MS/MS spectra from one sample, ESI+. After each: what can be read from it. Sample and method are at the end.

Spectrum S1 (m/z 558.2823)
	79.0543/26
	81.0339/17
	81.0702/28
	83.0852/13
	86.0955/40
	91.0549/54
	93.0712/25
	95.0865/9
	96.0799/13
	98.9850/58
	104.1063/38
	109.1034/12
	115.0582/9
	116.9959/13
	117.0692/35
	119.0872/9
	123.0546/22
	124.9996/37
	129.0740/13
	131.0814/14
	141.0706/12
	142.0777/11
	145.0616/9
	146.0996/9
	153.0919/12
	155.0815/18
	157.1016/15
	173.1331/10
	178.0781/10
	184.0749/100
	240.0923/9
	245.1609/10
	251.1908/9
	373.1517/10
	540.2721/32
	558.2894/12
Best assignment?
Neutral losses: H2O to 540.2721. Fragments with one fitting formula: 173.1331 C13H17+, 157.1016 C12H13+, 141.0706 C11H9+, 104.1063 C5H14NO+, 95.0865 C7H11+, 93.0712 C7H9+, 91.0549 C7H7+, 86.0955 C5H12N+, 83.0852 C6H11+, 81.0702 C6H9+. Possible markers: 104.1063 (choline), 91.0549 (benzyl or tropylium). Retention 173 s.

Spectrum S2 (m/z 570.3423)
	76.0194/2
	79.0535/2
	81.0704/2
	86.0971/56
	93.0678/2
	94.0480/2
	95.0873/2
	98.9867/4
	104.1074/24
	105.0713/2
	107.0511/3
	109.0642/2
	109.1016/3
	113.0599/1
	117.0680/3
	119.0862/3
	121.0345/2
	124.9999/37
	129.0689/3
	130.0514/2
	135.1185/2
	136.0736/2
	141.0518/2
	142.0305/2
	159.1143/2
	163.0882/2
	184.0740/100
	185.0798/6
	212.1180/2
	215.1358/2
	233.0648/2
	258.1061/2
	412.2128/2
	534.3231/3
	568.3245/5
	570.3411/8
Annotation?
Fragments with one fitting formula: 104.1074 C5H14NO+, 86.0971 C5H12N+. Possible markers: 104.1074 (choline). Ranked ion formulas (unconfirmed): C31H49NNaO7+ (94% of fragment height). Retention 160 s.

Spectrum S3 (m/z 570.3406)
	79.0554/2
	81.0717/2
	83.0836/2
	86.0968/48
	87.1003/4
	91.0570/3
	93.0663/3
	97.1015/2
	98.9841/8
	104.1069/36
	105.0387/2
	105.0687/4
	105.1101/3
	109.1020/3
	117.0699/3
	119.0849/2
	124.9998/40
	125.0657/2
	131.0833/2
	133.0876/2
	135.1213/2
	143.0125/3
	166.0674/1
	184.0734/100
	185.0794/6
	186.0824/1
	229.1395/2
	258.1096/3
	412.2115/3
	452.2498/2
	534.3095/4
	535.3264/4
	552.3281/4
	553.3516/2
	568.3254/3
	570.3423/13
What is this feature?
Fragments with one fitting formula: 104.1069 C5H14NO+, 86.0968 C5H12N+. Possible markers: 104.1069 (choline). Ranked ion formulas (unconfirmed): C31H49NNaO7+ (88% of fragment height). Retention 159 s.

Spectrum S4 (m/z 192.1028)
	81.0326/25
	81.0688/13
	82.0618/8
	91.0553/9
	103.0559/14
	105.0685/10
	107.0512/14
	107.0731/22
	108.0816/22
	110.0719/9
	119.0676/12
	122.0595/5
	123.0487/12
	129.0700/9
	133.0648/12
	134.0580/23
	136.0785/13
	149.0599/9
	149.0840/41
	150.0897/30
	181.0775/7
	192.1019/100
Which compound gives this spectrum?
Best ion formula, uncertain: C11H14NO2+. Retention 156 s.
Peaks:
  81.0326 C5H5O+
  81.0688 C6H9+
  91.0553 C7H7+
  103.0559 C8H7+
  105.0685 C8H9+
  108.0816 C7H10N+
  122.0595 C7H8NO+
  129.0700 C10H9+
  133.0648 C9H9O+
  149.0599 C9H9O2+
  192.1019 C11H14NO2+ precursor

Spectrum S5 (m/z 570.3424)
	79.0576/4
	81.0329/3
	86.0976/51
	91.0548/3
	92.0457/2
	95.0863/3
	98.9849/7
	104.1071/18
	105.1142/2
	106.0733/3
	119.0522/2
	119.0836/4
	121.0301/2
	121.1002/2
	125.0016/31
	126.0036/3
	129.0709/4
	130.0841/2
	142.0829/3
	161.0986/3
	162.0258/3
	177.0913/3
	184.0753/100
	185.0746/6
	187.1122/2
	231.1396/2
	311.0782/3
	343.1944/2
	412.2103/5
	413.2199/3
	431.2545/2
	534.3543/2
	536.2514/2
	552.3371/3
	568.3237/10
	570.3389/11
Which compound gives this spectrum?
Fragments with one fitting formula: 104.1071 C5H14NO+, 86.0976 C5H12N+. Possible markers: 104.1071 (choline). Retention 161 s.

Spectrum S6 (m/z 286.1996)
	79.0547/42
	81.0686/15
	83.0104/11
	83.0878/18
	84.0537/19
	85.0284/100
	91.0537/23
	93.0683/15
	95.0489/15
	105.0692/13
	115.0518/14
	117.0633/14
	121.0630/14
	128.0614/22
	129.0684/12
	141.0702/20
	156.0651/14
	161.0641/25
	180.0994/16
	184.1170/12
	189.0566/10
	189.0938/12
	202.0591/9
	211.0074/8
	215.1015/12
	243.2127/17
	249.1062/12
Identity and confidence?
Best ion formula, uncertain: C15H28NO4+. Retention 158 s.
Peaks:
  79.0547 C6H7+
  81.0686 C6H9+
  85.0284 C4H5O2+
  91.0537 C7H7+
  95.0489 C6H7O+
  105.0692 C8H9+
  129.0684 C10H9+
  141.0702 C11H9+
  156.0651 C7H10NO3+

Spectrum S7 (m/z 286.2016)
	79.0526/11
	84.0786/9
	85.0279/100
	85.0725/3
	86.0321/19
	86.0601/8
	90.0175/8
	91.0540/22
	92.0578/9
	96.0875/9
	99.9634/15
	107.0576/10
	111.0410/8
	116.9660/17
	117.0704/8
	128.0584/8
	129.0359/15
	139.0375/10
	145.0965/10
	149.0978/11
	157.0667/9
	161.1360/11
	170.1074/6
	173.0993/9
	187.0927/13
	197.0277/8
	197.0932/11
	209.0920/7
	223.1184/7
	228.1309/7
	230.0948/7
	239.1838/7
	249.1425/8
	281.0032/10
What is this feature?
Best ion formula, uncertain: C15H28NO4+. Retention 157 s.
Peaks:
  85.0279 C4H5O2+
  86.0601 C4H8NO+
  90.0175 C2H4NO3+
  91.0540 C7H7+
  117.0704 C9H9+
  139.0375 C7H7O3+
  149.0978 C10H13O+

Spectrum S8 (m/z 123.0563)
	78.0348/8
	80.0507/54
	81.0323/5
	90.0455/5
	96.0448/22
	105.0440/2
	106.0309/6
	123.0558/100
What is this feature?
[M+H]+ of C6H6N2O, probably Nicotinamide, NC(=O)c1cccnc1. Likely class: Pyridines and derivatives. A better scan would help confirm this. Retention 162 s.
Possible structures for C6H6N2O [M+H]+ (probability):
  Nicotinamide, NC(=O)c1cccnc1, p=0.80
  other, p=0.20
Peaks:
  78.0348 C5H4N+
  80.0507 C5H6N+
  81.0323 C5H5O+
  96.0448 C5H6NO+
  123.0558 C6H7N2O+ precursor

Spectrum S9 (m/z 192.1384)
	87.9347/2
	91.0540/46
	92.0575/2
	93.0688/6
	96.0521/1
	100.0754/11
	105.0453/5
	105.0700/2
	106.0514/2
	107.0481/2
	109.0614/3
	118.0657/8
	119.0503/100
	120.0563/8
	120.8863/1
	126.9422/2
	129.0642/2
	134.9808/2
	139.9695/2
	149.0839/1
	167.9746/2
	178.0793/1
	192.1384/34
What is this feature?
[M+H]+ of C12H17NO, probably DEET, CCN(CC)C(=O)c1cccc(C)c1. Likely class: Benzene and substituted derivatives. Retention 178 s.
Possible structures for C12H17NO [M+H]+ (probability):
  DEET, CCN(CC)C(=O)c1cccc(C)c1, p=0.89
  other, p=0.11
Peaks:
  91.0540 C7H7+
  93.0688 C7H9+
  100.0754 C5H10NO+
  118.0657 C8H8N+
  119.0503 C8H7O+
  192.1384 C12H18NO+ precursor

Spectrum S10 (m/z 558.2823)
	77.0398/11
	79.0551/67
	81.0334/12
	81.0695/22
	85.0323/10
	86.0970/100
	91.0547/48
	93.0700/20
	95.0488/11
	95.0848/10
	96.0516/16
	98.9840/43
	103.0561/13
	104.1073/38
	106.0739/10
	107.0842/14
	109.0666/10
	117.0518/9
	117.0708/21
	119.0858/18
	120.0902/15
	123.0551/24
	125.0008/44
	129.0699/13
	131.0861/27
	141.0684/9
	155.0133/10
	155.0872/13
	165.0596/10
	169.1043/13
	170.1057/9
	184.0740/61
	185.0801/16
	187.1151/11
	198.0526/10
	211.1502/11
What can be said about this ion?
Fragments with one fitting formula: 131.0861 C10H11+, 119.0858 C9H11+, 117.0708 C9H9+, 109.0666 C7H9O+, 104.1073 C5H14NO+, 91.0547 C7H7+, 86.0970 C5H12N+, 79.0551 C6H7+. Possible markers: 104.1073 (choline), 91.0547 (benzyl or tropylium). Retention 175 s.

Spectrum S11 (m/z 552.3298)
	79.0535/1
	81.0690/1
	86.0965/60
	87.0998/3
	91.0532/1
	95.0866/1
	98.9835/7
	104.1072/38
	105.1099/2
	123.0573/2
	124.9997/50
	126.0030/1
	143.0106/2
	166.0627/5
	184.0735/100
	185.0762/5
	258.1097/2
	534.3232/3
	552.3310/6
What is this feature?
A weak lead: PC 18:1;O, C26H50NO9P, [M+H]+. Retention 171 s.
Peaks:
  86.0965 C5H12N+
  98.9835 H4O4P+
  104.1072 C5H14NO+
  124.9997 C2H6O4P+
  166.0627 C5H13NO3P+
  184.0735 C5H15NO4P+
  552.3310 C26H51NO9P+ precursor

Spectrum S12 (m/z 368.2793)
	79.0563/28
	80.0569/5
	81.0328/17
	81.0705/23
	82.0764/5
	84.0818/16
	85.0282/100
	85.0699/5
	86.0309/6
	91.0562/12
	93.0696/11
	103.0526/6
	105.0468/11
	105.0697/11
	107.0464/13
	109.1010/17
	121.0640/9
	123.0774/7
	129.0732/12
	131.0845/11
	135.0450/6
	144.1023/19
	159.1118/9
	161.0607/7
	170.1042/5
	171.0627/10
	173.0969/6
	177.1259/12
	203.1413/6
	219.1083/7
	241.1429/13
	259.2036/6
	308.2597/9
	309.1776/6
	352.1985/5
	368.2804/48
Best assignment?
Best ion formula, uncertain: C21H38NO4+. Likely class: Fatty Acyls. Retention 176 s.
Peaks:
  81.0328 C5H5O+
  81.0705 C6H9+
  84.0818 C5H10N+
  85.0282 C4H5O2+
  93.0696 C7H9+
  105.0697 C8H9+
  109.1010 C8H13+
  121.0640 C8H9O+
  131.0845 C10H11+
  135.0450 C8H7O2+
  144.1023 C7H14NO2+
  161.0607 C10H9O2+
  173.0969 C12H13O+
  177.1259 C12H17O+
  241.1429 C13H21O4+
  259.2036 C18H27O+
  308.2597 C19H34NO2+
  368.2804 C21H38NO4+ precursor

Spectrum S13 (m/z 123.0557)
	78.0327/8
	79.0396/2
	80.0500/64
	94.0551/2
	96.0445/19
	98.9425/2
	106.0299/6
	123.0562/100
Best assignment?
[M+H]+ of C6H6N2O, probably Nicotinamide, NC(=O)c1cccnc1. Likely class: Pyridines and derivatives. Retention 165 s.
Possible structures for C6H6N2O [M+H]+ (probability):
  Nicotinamide, NC(=O)c1cccnc1, p=0.90
  other, p=0.10
Peaks:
  78.0327 C5H4N+
  80.0500 C5H6N+
  96.0445 C5H6NO+
  106.0299 C6H4NO+
  123.0562 C6H7N2O+ precursor

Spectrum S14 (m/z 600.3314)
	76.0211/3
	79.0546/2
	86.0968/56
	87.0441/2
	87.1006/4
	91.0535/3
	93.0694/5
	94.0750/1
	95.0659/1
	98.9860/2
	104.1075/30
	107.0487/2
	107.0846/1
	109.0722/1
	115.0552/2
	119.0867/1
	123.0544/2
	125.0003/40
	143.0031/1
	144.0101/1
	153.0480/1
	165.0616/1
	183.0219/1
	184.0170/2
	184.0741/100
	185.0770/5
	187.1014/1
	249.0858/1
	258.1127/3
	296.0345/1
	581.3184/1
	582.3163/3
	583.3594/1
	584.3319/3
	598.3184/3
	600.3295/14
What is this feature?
C30H51NO9P+; most likely C30H50NO9P as [M+H]+. No structure assigned. Likely class: Glycerophospholipids. Retention 175 s.
Peaks:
  86.0968 C5H12N+
  93.0694 C7H9+
  104.1075 C5H14NO+
  125.0003 C2H6O4P+
  600.3295 C30H51NO9P+ precursor

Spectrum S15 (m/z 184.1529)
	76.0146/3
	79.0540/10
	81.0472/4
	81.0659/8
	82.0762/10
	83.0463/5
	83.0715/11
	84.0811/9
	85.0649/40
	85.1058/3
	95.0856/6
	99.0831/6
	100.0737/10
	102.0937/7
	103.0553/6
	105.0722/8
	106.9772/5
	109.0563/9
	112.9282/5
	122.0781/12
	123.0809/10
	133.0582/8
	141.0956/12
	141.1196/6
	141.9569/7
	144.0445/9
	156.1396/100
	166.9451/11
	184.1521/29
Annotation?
Likely inorganic or metal-containing ion. A better scan would help confirm this. Retention 164 s.

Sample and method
Organism or sample type: Mus musculus
Instrument: maXis
Sample: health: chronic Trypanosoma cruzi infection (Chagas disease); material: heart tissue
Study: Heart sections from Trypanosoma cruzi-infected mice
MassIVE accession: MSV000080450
